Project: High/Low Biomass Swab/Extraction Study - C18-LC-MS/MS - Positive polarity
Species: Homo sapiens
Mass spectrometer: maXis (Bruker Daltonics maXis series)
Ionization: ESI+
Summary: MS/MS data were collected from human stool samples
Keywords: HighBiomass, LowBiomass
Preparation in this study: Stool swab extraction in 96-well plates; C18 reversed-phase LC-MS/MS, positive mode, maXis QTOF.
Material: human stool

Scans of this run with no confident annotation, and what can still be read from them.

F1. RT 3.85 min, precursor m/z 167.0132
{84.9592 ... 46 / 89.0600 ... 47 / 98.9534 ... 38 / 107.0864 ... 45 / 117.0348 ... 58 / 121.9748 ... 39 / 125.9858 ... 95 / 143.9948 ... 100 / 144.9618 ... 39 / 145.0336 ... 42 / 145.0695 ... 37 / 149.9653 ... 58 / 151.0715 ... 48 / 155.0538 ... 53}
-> No confident match or formula.

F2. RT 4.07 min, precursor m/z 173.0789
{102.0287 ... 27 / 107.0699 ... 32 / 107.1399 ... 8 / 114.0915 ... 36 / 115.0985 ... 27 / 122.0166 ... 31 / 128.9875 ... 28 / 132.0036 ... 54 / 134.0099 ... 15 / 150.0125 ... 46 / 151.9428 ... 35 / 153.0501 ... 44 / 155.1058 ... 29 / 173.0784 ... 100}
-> Best ion formula, uncertain: C6H14NaO4+. The call may need more than this one scan.

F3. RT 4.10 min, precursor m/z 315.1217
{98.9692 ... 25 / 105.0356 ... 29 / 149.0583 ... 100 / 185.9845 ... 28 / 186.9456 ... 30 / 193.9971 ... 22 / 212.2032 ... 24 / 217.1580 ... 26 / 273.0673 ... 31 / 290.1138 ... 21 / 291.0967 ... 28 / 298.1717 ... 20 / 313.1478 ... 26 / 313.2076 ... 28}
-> Best ion formula, uncertain: C18H19O5+. A better scan would help confirm this. Much of the strong signal is not assigned to this ion.

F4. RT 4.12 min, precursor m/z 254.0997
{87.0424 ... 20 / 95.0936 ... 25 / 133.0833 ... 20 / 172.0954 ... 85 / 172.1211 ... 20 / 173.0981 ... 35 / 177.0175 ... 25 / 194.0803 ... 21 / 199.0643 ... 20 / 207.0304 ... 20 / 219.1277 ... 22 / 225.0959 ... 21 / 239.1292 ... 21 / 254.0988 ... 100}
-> Best ion formula, uncertain: C10H17NNaO5+. A better scan would help confirm this. Much of the strong signal is not assigned to this ion.

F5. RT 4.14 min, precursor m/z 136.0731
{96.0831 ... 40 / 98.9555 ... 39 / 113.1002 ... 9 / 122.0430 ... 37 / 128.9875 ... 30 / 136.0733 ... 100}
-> Best ion formula, uncertain: C6H11NNaO+. This ion alone may not settle the call.

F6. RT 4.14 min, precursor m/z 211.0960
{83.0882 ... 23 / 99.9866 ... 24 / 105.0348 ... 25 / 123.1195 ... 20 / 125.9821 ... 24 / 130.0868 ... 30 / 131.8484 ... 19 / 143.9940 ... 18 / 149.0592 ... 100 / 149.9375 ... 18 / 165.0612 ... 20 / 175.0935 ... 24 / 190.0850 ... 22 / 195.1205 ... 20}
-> Best ion formula, uncertain: C11H15O4+. A better scan would help confirm this. Much of the strong signal is not assigned to this ion.

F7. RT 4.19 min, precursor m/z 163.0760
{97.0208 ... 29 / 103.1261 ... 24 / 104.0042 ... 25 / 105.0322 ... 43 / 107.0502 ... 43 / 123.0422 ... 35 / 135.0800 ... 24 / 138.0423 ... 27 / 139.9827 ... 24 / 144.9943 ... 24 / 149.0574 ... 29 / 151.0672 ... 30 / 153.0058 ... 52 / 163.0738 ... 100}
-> Best ion formula, uncertain: C10H11O2+. A better scan would help confirm this. Much of the strong signal is not assigned to this ion.

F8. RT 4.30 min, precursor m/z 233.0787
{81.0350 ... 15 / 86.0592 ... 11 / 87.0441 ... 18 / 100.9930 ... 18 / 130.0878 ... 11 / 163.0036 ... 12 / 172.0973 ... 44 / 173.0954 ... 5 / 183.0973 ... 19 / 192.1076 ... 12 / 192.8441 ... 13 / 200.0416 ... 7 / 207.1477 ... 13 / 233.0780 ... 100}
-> Best ion formula, uncertain: C11H14NaO4+. This ion alone may not settle the call.

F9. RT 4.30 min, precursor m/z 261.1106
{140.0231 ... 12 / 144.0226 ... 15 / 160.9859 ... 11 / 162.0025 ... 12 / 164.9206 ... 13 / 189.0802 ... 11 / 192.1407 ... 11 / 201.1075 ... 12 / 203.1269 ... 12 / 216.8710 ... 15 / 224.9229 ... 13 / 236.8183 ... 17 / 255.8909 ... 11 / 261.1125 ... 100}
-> Best ion formula, uncertain: C13H18NaO4+. This ion alone may not settle the call.

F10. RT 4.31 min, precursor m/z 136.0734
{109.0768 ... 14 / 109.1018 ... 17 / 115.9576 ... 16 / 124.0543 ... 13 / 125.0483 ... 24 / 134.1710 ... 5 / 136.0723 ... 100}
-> Unknown.

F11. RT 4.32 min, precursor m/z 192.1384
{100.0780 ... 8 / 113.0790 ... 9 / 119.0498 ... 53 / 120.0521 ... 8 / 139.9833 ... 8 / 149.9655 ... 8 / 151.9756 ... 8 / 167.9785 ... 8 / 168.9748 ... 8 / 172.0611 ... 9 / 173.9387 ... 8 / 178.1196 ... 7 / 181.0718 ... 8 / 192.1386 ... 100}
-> Ion formula C12H18NO+; adduct and structure open.

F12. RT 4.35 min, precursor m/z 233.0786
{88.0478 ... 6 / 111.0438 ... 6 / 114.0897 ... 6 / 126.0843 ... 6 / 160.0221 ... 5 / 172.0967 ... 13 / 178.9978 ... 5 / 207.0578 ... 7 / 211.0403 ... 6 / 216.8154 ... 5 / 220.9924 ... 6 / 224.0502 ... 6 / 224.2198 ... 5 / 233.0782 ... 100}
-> Best ion formula, uncertain: C11H14NaO4+. This ion alone may not settle the call.

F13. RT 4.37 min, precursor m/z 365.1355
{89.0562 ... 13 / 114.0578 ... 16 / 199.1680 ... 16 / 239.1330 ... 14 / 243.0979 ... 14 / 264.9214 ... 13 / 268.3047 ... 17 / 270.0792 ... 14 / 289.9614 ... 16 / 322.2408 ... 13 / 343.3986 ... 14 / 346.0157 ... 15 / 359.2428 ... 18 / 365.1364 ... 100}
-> Best ion formula, uncertain: C20H22NaO5+. This ion alone may not settle the call. Much of the strong signal is not assigned to this ion.

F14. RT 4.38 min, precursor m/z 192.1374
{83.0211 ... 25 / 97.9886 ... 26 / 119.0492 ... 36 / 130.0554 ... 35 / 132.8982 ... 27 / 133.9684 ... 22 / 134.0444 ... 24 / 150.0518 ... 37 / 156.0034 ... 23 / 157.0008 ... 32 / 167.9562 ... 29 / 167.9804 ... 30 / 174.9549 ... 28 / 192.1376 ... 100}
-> Ion formula C12H18NO+; adduct and structure open. A better scan would help confirm this. Much of the strong signal is not assigned to this ion.

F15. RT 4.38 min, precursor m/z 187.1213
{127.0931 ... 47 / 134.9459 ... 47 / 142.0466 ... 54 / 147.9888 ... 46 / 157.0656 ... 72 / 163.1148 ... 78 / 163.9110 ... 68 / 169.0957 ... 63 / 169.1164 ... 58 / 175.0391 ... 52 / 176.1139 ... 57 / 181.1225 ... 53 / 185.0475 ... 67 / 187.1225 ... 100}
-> Best ion formula, uncertain: C10H16N2Na+. This ion alone may not settle the call. Much of the strong signal is not assigned to this ion.

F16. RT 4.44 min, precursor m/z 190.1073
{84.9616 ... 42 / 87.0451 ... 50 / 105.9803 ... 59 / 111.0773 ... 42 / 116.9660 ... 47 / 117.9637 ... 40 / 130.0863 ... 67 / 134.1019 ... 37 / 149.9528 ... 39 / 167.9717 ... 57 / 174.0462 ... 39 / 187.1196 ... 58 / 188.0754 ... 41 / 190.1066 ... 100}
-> Best ion formula, uncertain: C8H16NO4+. Much of the strong signal is not assigned to this ion.

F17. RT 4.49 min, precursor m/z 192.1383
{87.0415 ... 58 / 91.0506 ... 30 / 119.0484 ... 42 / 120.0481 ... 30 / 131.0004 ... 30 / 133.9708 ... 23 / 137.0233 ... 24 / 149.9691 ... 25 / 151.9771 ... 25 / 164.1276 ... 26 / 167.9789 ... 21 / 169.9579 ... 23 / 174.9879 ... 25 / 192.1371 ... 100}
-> Best ion formula, uncertain: C12H18NO+. A better scan would help confirm this. Much of the strong signal is not assigned to this ion.

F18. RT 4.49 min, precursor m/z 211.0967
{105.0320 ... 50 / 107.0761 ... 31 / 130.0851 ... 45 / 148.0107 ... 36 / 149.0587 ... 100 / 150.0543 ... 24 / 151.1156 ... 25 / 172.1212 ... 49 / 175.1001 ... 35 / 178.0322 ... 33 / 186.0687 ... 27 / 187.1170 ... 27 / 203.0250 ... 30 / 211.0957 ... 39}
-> Best ion formula, uncertain: C11H15O4+. Much of the strong signal is not assigned to this ion.

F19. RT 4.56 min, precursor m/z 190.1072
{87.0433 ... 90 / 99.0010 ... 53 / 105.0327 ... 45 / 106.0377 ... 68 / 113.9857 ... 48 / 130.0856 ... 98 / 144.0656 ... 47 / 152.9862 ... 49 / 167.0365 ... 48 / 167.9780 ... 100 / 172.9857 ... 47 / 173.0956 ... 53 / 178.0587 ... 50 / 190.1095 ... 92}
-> Best ion formula, uncertain: C8H16NO4+. A better scan would help confirm this. Much of the strong signal is not assigned to this ion.

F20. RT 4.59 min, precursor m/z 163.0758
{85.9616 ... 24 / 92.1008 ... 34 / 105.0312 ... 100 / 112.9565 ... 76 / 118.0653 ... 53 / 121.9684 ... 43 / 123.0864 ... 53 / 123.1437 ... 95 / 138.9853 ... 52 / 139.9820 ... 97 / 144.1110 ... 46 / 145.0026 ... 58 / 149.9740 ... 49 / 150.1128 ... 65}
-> Best ion formula, uncertain: C10H11O2+. A better scan would help confirm this. Much of the strong signal is not assigned to this ion.

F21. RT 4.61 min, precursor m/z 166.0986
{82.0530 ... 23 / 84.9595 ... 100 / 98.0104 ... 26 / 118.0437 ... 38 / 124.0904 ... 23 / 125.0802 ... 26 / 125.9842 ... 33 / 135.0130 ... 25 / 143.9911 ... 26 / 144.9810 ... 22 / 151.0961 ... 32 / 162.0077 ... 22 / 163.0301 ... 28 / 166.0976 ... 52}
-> No annotation.

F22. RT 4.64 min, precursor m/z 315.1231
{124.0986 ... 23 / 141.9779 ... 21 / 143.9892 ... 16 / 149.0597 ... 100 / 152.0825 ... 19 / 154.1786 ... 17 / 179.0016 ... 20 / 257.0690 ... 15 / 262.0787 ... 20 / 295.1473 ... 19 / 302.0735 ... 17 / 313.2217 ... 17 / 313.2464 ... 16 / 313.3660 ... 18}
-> Best ion formula, uncertain: C18H19O5+. Much of the strong signal is not assigned to this ion.

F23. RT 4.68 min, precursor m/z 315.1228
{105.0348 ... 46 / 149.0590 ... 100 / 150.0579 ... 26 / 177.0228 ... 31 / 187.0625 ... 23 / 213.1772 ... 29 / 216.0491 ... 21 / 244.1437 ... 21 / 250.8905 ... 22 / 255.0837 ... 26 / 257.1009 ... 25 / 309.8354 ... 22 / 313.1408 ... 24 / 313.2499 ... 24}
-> [M+H]+ of C18H18O5; a weak lead is Diethylene glycol dibenzoate, O=C(OCCOCCOC(=O)c1ccccc1)c1ccccc1 or something close to it. Much of the strong signal is not assigned to this ion.

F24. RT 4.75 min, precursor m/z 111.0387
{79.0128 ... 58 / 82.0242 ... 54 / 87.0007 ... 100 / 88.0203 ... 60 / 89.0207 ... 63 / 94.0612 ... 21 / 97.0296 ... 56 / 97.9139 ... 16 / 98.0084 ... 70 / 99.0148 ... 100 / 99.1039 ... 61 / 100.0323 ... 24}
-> Precursor loses CH4O to 79.0128.

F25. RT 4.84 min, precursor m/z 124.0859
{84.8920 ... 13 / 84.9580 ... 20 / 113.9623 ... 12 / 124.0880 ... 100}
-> Best ion formula, uncertain: C6H10N3+. A better scan would help confirm this.

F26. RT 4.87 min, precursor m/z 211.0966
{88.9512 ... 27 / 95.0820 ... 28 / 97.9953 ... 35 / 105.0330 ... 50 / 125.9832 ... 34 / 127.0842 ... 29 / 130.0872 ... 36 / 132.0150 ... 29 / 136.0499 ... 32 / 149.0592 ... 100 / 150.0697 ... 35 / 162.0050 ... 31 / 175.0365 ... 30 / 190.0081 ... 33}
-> Best ion formula, uncertain: C11H15O4+. Much of the strong signal is not assigned to this ion.

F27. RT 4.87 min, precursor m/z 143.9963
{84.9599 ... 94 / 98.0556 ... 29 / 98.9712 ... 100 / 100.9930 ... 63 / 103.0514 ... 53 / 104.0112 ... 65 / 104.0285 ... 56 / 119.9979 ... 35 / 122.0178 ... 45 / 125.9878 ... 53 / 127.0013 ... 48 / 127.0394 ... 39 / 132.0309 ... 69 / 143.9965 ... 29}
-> Reads as inorganic or metal-containing ion. A better scan would help confirm this.

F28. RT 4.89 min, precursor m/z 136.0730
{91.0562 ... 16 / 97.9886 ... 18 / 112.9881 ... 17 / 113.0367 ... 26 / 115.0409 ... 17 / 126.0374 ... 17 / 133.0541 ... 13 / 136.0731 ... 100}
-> Best ion formula, uncertain: C6H11NNaO+. A better scan would help confirm this. Much of the strong signal is not assigned to this ion.

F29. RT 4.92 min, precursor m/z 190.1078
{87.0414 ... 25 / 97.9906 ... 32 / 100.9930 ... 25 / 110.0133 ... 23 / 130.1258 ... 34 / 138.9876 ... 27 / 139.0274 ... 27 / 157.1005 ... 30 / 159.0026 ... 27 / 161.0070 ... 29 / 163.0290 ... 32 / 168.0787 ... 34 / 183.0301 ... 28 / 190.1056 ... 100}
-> Best ion formula, uncertain: C8H16NO4+. A better scan would help confirm this. Much of the strong signal is not assigned to this ion.
